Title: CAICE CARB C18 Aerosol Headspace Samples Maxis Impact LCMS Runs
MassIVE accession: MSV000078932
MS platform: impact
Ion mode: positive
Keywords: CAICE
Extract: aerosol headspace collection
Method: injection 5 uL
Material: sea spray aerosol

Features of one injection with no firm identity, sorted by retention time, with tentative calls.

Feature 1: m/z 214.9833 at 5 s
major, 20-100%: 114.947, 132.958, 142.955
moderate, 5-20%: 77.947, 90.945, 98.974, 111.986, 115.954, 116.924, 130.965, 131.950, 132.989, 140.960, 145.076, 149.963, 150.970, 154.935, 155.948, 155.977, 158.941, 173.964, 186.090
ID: Reads as inorganic or metal-containing ion. Confidence 0.80.

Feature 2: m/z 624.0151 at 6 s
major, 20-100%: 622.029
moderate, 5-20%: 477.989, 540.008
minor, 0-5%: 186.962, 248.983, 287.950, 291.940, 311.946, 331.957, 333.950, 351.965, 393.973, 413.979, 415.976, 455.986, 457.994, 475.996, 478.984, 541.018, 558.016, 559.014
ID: Reads as inorganic or metal-containing ion. This scan alone may not settle the call. Confidence 0.72.

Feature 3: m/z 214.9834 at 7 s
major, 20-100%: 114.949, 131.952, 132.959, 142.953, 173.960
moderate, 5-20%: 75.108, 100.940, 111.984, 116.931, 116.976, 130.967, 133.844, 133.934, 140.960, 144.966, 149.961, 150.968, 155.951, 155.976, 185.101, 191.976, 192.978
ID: Reads as inorganic or metal-containing ion. Confidence 0.80.

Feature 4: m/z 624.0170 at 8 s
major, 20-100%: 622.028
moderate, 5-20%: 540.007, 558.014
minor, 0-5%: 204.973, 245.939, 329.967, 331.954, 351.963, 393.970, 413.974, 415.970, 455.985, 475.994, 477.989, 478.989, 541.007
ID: Reads as inorganic or metal-containing ion. This scan alone may not settle the call. Confidence 0.75.

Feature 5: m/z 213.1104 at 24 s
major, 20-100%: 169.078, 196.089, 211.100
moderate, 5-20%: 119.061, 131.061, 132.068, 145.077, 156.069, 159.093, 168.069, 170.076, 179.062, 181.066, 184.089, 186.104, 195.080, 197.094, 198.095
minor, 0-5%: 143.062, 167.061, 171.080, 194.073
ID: Likely formula C12H12N4 ([M+H]+, ion C12H13N4+). Some main peaks are unassigned, so the spectrum may be mixed.

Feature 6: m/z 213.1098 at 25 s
major, 20-100%: 169.078 [C11H9N2+ (CH4N2 lost)], 196.089 [C12H10N3+ (NH3 lost)], 197.093, 211.100
moderate, 5-20%: 119.060 [C7H7N2+ (C5H6N2 lost)], 132.069, 143.061 [C9H7N2+ (C3H6N2 lost)], 145.076, 156.069, 159.096, 167.062 [C11H7N2+ (CH6N2 lost)], 168.068, 170.076, 179.060, 183.081, 184.089 [C11H10N3+ (CH3N lost)], 186.105 [C11H12N3+ (HCN lost)], 194.073, 195.079, 198.096, 210.092, 213.112 [C12H13N4+ (precursor)]
ID: Likely formula C12H12N4 ([M+H]+, ion C12H13N4+). Confidence 0.88.

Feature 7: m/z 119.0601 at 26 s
major, 20-100%: 119.062 [C7H7N2+ (precursor)]
moderate, 5-20%: 92.049 [C6H6N+ (HCN lost)]
minor, 0-5%: 93.051, 102.033 [C7H4N+ (NH3 lost)]
ID: Likely formula C7H6N2 ([M+H]+, ion C7H7N2+). This scan alone may not settle the call. Confidence 0.92.

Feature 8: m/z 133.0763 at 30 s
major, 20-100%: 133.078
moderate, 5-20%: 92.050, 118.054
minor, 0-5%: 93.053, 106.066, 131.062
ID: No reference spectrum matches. Tentative formulas, best first: C8H9N2+ (86% of fragment height). If right, neutral C8H8N2, [M+H]+.
